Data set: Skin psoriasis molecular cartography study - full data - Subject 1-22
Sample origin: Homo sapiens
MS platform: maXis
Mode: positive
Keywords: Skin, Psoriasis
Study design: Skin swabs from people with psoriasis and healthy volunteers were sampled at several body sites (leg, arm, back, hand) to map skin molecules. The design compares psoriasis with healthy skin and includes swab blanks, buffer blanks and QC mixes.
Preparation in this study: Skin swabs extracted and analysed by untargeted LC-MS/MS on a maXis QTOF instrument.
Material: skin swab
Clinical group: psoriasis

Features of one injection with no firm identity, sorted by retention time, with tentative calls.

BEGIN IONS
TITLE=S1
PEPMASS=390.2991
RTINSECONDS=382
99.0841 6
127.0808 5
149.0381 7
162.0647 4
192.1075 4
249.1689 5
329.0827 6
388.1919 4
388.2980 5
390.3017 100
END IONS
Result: Best ion formula, uncertain: C24H40NO3+.

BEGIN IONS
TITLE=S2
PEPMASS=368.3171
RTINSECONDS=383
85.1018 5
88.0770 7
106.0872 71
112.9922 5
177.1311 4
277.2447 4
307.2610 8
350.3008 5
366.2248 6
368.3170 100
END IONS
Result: A weak lead: FA 18:2 amide of diethanolamine, C22H41NO3, [M+H]+. A better scan would help confirm this. Estimated probability 0.69.
Peak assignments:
  m/z 85.1018 C6H13+
  m/z 106.0872 C4H12NO2+
  m/z 307.2610 C20H35O2+ loss of C2H7NO
  m/z 368.3170 C22H42NO3+ precursor

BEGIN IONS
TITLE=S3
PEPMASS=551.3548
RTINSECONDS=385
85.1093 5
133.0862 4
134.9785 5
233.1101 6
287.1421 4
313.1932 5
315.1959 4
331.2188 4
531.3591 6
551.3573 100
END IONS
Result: The ion is C29H52NaO8+. A better scan would help confirm this.

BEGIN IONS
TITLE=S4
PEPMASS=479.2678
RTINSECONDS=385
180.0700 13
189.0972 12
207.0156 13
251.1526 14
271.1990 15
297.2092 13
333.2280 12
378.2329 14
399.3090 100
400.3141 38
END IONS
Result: Best ion formula, uncertain: C21H44NaO8S+. A better scan would help confirm this.

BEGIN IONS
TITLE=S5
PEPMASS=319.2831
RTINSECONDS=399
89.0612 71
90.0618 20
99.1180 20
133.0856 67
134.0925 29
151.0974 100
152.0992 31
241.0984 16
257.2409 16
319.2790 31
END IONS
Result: C18H39O4+; most likely C18H38O4 as [M+H]+. No structure assigned. A better scan would help confirm this. Estimated probability 0.89.
Peak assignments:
  m/z 99.1180 C7H15+
  m/z 151.0974 C6H15O4+
Possible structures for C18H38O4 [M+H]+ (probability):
  Triethylene Glycol Monododecyl Ether, CCCCCCCCCCCCOCCOCCOCCO, p=0.12
  none of these, p=0.88

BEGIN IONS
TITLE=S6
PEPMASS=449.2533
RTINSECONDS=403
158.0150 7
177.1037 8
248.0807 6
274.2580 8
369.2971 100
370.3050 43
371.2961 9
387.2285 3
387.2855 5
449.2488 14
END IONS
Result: Likely 2-[2-(2-tetradecoxyethoxy)ethoxy]ethyl hydrogen sulfate, CCCCCCCCCCCCCCOCCOCCOCCOS(=O)(=O)O or a close isomer (C20H42O7S, [M+Na]+). A better scan would help confirm this. Estimated probability 0.74.
Peak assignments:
  m/z 369.2971 C20H42NaO4+ loss of SO3
  m/z 449.2488 C20H42NaO7S+ precursor
Possible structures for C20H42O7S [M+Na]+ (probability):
  2-[2-(2-tetradecoxyethoxy)ethoxy]ethyl hydrogen sulfate, CCCCCCCCCCCCCCOCCOCCOCCOS(=O)(=O)O, p=0.74
  none of these, p=0.26

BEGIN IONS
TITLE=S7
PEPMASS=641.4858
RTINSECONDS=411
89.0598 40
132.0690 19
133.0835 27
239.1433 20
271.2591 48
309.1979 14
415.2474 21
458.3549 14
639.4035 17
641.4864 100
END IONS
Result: Best ion formula, uncertain: C33H69O11+. This ion alone may not settle the call. Some main peaks are unassigned, so the spectrum may be mixed.

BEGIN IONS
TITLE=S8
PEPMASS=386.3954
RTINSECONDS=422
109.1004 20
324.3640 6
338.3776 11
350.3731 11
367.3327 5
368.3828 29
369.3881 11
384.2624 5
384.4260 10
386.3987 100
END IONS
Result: Neutral losses: H2O to 368.3828, 2 H2O to 350.3731.

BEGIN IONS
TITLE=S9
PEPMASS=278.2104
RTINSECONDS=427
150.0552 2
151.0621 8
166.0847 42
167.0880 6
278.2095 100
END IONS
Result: The ion is C17H28NO2+. A better scan would help confirm this.

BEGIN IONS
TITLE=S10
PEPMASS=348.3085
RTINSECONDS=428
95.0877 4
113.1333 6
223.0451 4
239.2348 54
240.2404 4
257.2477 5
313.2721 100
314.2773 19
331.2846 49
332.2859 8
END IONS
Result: Likely the lipid MG 16:0 (C19H38O4, [M+NH4]+). Estimated probability 0.76.
Peak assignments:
  m/z 113.1333 C8H17+
  m/z 257.2477 C16H33O2+ loss of C3H9NO2
  m/z 313.2721 C19H37O3+ loss of H2O + NH3
  m/z 331.2846 C19H39O4+ loss of NH3

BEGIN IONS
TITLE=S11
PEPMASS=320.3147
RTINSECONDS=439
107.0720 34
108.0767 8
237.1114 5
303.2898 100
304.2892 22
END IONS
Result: Best ion formula, uncertain: C18H42NO3+. Estimated probability 0.68.
Peak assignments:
  m/z 303.2898 C18H39O3+ loss of NH3
Possible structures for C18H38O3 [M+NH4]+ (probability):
  2-(2-tetradecoxyethoxy)ethanol, CCCCCCCCCCCCCCOCCOCCO, p=0.43
  none of these, p=0.57

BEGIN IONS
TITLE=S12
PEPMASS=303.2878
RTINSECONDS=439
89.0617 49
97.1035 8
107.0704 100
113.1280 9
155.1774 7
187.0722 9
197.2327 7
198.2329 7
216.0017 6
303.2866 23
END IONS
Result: C18H39O3+; most likely C18H38O3 as [M+H]+. No structure assigned. A better scan would help confirm this. Estimated probability 0.87.
Peak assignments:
  m/z 107.0704 C4H11O3+
  m/z 303.2866 C18H39O3+ precursor
Possible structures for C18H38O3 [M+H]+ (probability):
  2-(2-tetradecoxyethoxy)ethanol, CCCCCCCCCCCCCCOCCOCCO, p=0.41
  none of these, p=0.59

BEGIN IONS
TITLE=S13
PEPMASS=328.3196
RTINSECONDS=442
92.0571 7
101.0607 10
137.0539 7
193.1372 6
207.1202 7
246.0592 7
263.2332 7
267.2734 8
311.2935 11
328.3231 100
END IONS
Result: Best ion formula, uncertain: C20H42NO2+.

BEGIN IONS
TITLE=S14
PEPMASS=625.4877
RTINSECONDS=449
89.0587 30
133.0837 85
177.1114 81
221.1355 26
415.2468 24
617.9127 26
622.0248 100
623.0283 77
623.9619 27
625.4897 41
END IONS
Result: Best ion formula, uncertain: C33H69O10+. Some main peaks are unassigned, so the spectrum may be mixed.

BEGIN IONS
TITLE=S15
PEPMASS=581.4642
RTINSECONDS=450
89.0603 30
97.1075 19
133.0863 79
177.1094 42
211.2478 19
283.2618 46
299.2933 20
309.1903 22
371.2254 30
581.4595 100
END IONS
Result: Best ion formula, uncertain: C31H65O9+.

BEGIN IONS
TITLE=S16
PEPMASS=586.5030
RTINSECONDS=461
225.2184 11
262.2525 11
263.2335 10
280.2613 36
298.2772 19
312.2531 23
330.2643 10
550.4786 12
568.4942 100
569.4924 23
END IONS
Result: A weak lead: Cer 34:1;O5, C34H67NO6, [M+H]+. Estimated probability 0.51.
Peak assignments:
  m/z 262.2525 C18H32N+
  m/z 280.2613 C18H34NO+
  m/z 312.2531 C18H34NO3+
  m/z 330.2643 C18H36NO4+
  m/z 550.4786 C34H64NO4+ loss of 2 H2O
  m/z 568.4942 C34H66NO5+ loss of H2O

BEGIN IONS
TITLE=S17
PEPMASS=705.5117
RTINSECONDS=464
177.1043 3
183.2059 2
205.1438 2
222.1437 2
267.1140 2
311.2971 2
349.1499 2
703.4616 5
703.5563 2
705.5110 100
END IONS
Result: Best ion formula, uncertain: C36H74NaO11+. This ion alone may not settle the call.

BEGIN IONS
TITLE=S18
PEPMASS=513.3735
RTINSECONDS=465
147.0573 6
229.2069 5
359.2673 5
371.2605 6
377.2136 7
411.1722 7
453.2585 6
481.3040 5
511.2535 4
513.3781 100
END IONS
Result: No annotation.

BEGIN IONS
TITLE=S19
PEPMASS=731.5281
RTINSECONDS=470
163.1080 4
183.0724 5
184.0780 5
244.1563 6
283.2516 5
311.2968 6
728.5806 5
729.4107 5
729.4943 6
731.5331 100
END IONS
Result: Best ion formula, uncertain: C38H76NaO11+. This ion alone may not settle the call.

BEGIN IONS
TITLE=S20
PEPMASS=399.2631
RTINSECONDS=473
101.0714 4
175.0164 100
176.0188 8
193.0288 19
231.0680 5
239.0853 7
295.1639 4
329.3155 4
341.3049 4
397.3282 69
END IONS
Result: Best ion formula, uncertain: C22H40O4P+. Estimated probability 0.67.
Possible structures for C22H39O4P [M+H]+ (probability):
  bis(2-ethylhexyl) phenyl phosphate, CCCCC(CC)COP(=O)(OCC(CC)CCCC)Oc1ccccc1, p=0.15
  bis(6-methylheptyl) phenyl phosphate, CC(C)CCCCCOP(=O)(OCCCCCC(C)C)Oc1ccccc1, p=0.10
  dioctyl phenyl phosphate, CCCCCCCCOP(=O)(OCCCCCCCC)Oc1ccccc1, p=0.06
  none of these, p=0.69

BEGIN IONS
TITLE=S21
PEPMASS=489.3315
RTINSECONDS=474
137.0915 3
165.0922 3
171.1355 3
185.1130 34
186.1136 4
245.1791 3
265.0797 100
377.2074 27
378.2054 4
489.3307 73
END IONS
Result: Best ion formula, uncertain: C31H46NaO3+. This ion alone may not settle the call.

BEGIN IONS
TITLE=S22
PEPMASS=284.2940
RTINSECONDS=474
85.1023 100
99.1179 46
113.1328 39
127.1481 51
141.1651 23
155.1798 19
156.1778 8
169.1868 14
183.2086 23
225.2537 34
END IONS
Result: The ion is C18H38NO+. A better scan would help confirm this. Estimated probability 0.97.
Peak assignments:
  m/z 85.1023 C6H13+
  m/z 99.1179 C7H15+
  m/z 113.1328 C8H17+
  m/z 127.1481 C9H19+
  m/z 155.1798 C11H23+

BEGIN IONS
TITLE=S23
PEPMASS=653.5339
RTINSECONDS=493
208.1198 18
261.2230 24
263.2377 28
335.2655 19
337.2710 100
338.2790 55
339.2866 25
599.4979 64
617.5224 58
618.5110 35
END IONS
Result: The ion is C39H73O7+. A better scan would help confirm this.

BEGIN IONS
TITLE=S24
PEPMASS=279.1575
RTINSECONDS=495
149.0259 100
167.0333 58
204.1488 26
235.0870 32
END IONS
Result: Best ion formula, uncertain: C16H23O4+. Some main peaks are unassigned, so the spectrum may be mixed.

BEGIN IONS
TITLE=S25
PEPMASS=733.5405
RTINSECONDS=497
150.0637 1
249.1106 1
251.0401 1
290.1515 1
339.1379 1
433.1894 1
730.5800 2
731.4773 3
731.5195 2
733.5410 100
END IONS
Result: Best ion formula, uncertain: C38H78NaO11+. This ion alone may not settle the call.

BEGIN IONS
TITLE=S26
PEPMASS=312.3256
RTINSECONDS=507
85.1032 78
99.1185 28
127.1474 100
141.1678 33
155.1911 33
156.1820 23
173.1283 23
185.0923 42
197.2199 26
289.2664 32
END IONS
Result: Best ion formula, uncertain: C20H42NO+. Some main peaks are unassigned, so the spectrum may be mixed.

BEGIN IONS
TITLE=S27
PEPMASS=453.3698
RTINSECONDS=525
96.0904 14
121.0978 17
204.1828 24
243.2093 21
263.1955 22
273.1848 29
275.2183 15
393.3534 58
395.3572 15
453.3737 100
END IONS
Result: The ion is C31H49O2+. A better scan would help confirm this.

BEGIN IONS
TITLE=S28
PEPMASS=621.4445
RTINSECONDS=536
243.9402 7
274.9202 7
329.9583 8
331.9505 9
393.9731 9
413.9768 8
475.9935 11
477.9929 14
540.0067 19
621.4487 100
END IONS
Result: Best ion formula, uncertain: C38H62NaO5+. This ion alone may not settle the call.
